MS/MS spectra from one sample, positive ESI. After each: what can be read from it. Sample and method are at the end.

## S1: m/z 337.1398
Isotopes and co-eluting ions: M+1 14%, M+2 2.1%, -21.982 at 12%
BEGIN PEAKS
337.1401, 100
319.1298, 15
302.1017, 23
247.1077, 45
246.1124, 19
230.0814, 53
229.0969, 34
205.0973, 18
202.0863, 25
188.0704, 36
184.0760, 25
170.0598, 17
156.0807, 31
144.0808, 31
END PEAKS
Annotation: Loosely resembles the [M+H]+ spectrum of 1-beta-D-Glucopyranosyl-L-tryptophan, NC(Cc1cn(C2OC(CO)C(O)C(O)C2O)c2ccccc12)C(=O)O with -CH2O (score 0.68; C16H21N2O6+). Tentative formulas, best first: C16H21N2O6+ (100% of fragment height). If right, neutral C16H20N2O6, [M+H]+. Assuming C16H21N2O6+: main product ions: 247.1077 C13H15N2O3+, 230.0814 C13H12NO3+, 229.0969 C13H13N2O2+, 188.0704 C11H10NO2+, 156.0807 C11H10N+, 144.0808 C10H10N+. Losses from the precursor: H2O to 319.1298, H2O + NH3 to 302.1017, C5H8O4 to 205.0973. RT = 4.8 min Collision energy 30.

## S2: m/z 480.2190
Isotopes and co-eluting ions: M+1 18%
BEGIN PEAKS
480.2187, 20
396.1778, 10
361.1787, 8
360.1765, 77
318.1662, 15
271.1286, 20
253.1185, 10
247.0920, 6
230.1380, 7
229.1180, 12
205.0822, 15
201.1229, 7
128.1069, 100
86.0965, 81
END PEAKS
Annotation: Assigned ions: 360.1765 C15H26N3O7+, 271.1286 C12H19N2O5+, 128.1069 C7H14NO+, 86.0965 C5H12N+. Ion C19H34N3O11+, likely [M+H]+ of C19H33N3O11; structure open. RT = 4.8 min Collision energy 30.

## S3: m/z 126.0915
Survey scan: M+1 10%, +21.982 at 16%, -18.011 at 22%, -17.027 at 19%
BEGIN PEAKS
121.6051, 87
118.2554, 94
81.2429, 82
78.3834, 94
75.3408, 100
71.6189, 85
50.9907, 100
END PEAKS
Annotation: Tentative composition C7H12NO+. This scan alone may not settle the call. Some main peaks are unassigned, so the spectrum may be mixed. RT = 4.8 min Collision energy 30.

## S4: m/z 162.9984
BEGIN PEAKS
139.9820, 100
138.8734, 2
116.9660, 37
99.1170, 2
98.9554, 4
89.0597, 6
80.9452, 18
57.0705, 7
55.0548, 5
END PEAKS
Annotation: Reads as inorganic or metal-containing ion. The spectrum may be mixed. RT = 4.8 min Collision energy 30.

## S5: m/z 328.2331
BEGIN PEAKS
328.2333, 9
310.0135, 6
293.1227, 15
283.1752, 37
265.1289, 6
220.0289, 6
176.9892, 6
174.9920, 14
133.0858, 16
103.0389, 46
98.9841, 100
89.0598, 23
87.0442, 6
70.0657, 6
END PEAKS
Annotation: Tentative composition C14H34NO7+. This scan alone may not settle the call. Some main peaks are unassigned, so the spectrum may be mixed. The spectrum may be mixed. RT = 4.9 min Collision energy 30.

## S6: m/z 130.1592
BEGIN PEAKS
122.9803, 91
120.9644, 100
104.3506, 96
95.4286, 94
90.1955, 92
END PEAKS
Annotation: Tentative composition C8H20N+. This scan alone may not settle the call. Some main peaks are unassigned, so the spectrum may be mixed. The spectrum may be mixed. RT = 4.9 min Collision energy 30.

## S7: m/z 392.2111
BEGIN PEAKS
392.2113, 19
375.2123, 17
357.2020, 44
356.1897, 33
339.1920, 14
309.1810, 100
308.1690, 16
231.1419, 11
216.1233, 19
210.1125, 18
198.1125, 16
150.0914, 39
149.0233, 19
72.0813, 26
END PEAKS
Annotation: Losses from the precursor: 2 H2O to 356.1897. Small ions: 150.0914 C9H12NO+, 72.0813 C4H10N+. RT = 4.9 min Collision energy 30.

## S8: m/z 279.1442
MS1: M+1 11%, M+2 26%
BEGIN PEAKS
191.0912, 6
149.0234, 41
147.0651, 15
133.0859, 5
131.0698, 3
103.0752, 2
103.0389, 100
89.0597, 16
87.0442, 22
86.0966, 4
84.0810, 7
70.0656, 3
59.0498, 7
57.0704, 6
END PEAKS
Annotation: Fragment formulas: 149.0234 C8H5O3+, 103.0389 C4H7O3+. Ion C12H23O7+, likely [M+H]+ of C12H22O7; structure open. RT = 4.9 min Collision energy 30.
Structure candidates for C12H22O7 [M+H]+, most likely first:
  1,4,7,10,13,16-hexaoxacyclooctadecan-2-one, O=C1COCCOCCOCCOCCOCCO1: 0.44
  C1=COCCOOCCOCCOCCOCCO1 (in silico): 0.03
  something else: 0.53

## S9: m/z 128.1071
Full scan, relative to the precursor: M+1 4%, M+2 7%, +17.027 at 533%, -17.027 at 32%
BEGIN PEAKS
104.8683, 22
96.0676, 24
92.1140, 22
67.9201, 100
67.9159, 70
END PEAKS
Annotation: Composition C7H14NO+; not identified further. Some main peaks are unassigned, so the spectrum may be mixed. RT = 4.9 min Collision energy 30.

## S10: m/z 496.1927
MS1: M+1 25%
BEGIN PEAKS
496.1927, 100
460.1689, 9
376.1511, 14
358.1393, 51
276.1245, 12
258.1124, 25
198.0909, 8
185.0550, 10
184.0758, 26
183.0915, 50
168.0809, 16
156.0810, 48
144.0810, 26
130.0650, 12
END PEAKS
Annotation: Small ions: 156.0810 C11H10N+, 144.0810 C10H10N+, 130.0650 C9H8N+. RT = 4.9 min Collision energy 30.

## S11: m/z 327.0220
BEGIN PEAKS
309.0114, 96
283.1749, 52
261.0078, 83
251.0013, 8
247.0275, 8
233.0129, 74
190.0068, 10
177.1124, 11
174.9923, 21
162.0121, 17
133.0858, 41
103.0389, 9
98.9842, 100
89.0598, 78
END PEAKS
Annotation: Tentative composition C11H11N4O4S2+. This scan alone may not settle the call. The spectrum may be mixed. RT = 4.9 min Collision energy 30.

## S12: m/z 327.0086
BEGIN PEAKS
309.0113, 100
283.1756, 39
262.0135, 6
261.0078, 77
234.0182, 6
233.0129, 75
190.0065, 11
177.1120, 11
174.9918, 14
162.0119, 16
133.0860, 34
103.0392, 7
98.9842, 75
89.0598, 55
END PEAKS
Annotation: Tentative composition C9H19Cl3O4P+. This scan alone may not settle the call. The spectrum may be mixed. RT = 4.9 min Collision energy 30.

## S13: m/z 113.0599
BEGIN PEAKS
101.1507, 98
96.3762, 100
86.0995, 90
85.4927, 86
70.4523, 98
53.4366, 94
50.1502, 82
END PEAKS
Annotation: Tentative composition C6H9O2+. May be an in-source fragment. Some main peaks are unassigned, so the spectrum may be mixed. The spectrum may be mixed. RT = 5.0 min Collision energy 30.

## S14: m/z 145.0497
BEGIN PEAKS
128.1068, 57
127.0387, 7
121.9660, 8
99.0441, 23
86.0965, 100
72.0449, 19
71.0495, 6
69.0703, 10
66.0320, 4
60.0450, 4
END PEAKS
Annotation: Small ions: 127.0387 C6H7O3+, 99.0441 C5H7O2+, 72.0449 C3H6NO+, 71.0495 C4H7O+, 69.0703 C5H9+. The spectrum may be mixed. RT = 5.0 min Collision energy 30.

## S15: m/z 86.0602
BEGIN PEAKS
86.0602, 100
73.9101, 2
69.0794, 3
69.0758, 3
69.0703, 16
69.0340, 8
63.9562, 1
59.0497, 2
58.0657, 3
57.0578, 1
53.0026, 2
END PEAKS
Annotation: Fragment formulas: 69.0340 C4H5O+, 59.0497 C3H7O+, 58.0657 C3H8N+. Composition C4H8NO+; not identified further. May be an in-source fragment. The spectrum may be mixed. RT = 5.0 min Collision energy 30.

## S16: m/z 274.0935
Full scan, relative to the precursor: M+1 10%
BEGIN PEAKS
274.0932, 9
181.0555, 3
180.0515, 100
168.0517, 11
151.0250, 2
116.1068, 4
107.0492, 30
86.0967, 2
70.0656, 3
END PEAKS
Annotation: Small ions: 107.0492 C7H7O+. RT = 5.0 min Collision energy 30.

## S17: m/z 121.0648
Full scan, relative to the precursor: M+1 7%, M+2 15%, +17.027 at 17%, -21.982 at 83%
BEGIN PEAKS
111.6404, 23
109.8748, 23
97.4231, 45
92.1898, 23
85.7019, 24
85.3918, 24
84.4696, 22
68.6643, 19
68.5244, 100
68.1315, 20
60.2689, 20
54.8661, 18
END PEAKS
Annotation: Composition C8H9O+; not identified further. May be an in-source fragment. Some main peaks are unassigned, so the spectrum may be mixed. RT = 5.0 min Collision energy 30.

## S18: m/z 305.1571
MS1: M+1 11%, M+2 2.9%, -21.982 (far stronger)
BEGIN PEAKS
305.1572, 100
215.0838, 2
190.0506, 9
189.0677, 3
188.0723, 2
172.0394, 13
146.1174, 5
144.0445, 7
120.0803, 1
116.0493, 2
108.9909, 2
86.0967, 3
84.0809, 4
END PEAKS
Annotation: Tentatively fenoterol, CC(Cc1ccc(O)cc1)NCC(O)c1cc(O)cc(O)c1 (C17H21NO4, [M+H]+). What was isolated is the M+1 isotope of that ion. RT = 5.0 min Collision energy 30.

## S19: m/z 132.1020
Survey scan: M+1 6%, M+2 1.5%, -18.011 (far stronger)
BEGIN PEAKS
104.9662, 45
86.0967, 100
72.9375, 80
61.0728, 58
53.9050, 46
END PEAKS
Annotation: Ion C6H14NO2+, likely [M+H]+ of C6H13NO2; structure open. Some main peaks are unassigned, so the spectrum may be mixed. RT = 5.0 min Collision energy 30.

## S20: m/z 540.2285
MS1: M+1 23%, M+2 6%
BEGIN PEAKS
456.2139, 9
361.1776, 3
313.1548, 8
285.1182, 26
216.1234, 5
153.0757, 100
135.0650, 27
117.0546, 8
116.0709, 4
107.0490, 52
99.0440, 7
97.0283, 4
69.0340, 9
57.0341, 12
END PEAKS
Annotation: Small ions: 153.0757 C5H13O5+, 117.0546 C5H9O3+, 107.0490 C7H7O+, 69.0340 C4H5O+, 57.0341 C3H5O+. RT = 5.0 min Collision energy 30.

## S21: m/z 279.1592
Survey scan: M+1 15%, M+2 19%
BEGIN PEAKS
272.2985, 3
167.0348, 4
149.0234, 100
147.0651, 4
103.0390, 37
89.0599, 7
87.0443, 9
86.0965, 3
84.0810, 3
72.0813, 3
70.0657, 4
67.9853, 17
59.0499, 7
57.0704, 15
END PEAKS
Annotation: Main product ions: 149.0234 C8H5O3+, 103.0390 C4H7O3+, 57.0704 C4H9+. Ion C16H23O4+, likely [M+H]+ of C16H22O4; structure open. Likely class: Benzene and substituted derivatives. RT = 5.0 min Collision energy 30.
Structure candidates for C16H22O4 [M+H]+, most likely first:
  Dibutyl phthalate, CCCCOC(=O)c1ccccc1C(=O)OCCCC: 0.10
  Diisobutyl phthalate, CC(C)COC(=O)c1ccccc1C(=O)OCC(C)C: 0.09
  Octyl hydrogen phthalate, CCCCCCCCOC(=O)c1ccccc1C(=O)O: 0.04
  something else: 0.77

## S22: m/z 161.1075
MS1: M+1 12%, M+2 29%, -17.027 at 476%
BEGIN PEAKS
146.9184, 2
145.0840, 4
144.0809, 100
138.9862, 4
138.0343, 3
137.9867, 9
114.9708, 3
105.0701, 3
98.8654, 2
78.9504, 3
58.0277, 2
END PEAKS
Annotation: Ion C10H13N2+, likely [M+H]+ of C10H12N2; structure open. Likely class: Indoles and derivatives. RT = 5.0 min Collision energy 30.
Structure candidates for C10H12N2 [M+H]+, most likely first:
  Tryptamine, NCCc1c[nH]c2ccccc12: 0.13
  Anatabine, C1=CCC(c2cccnc2)NC1: 0.04
  something else: 0.83

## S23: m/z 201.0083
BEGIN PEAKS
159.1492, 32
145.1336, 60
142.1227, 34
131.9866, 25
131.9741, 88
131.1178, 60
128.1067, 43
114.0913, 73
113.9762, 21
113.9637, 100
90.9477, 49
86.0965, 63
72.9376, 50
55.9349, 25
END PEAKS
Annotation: Reads as inorganic or metal-containing ion. The spectrum may be mixed. RT = 5.1 min Collision energy 30.

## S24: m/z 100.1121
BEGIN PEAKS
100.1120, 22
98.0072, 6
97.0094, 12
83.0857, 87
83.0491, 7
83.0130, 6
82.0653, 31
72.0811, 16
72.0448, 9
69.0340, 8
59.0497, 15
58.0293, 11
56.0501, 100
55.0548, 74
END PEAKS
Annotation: Tentative composition C6H14N+. May be an in-source fragment. The spectrum may be mixed. RT = 5.1 min Collision energy 30.

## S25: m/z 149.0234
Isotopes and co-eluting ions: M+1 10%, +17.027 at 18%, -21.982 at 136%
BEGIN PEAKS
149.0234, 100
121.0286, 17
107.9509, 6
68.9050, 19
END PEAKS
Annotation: Tentative composition C8H5O3+. RT = 5.1 min Collision energy 30.

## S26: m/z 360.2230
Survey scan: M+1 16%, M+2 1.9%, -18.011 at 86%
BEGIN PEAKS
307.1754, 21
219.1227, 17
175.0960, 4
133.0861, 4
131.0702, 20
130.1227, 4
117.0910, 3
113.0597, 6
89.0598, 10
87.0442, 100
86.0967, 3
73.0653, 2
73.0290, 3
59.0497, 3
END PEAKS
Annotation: Tentative composition C14H34NO9+. Another ion of the same compound would help confirm this. RT = 5.1 min Collision energy 30.

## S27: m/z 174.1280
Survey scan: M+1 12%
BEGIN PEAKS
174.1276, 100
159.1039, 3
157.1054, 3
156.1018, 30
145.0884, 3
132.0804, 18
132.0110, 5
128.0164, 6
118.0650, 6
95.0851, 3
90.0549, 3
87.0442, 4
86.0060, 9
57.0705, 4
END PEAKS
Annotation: Fragments: 132.0804 C9H10N+, 118.0650 C8H8N+, 57.0705 C4H9+. Composition C12H16N+; not identified further. RT = 5.1 min Collision energy 30.

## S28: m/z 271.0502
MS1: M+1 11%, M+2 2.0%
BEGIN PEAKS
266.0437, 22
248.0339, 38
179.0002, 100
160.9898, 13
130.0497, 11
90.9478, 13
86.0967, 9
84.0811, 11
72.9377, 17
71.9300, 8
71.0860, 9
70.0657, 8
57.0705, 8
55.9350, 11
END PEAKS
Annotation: Reads as iron adduct ion (FeC10H17NO4+). RT = 5.1 min Collision energy 30.

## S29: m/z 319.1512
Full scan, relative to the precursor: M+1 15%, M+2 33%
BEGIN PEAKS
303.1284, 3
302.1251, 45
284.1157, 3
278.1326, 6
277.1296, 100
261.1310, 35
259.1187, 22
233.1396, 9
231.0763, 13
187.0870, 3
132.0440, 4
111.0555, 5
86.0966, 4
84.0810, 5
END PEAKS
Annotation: Fragment formulas: 302.1251 C14H16N5O3+, 277.1296 C13H17N4O3+, 259.1187 C13H15N4O2+, 233.1396 C12H17N4O+, 231.0763 C12H11N2O3+, 84.0810 C5H10N+. Tentative composition C14H19N6O3+. RT = 5.1 min Collision energy 30.

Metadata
Acquired on: Thermo Scientific Q Exactive Plus
MassIVE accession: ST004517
